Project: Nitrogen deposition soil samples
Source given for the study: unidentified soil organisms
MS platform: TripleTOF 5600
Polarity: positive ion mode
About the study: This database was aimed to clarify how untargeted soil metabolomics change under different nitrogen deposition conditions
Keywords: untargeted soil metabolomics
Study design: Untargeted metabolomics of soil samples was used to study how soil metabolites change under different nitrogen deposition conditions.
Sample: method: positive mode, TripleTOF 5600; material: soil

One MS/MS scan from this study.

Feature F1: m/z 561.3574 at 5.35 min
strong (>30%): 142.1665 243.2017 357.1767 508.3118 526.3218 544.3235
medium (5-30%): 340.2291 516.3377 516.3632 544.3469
Mass differences fit H2O + NH3 to 526.3218, CH3NO to 516.3377. Formula: undetermined. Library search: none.
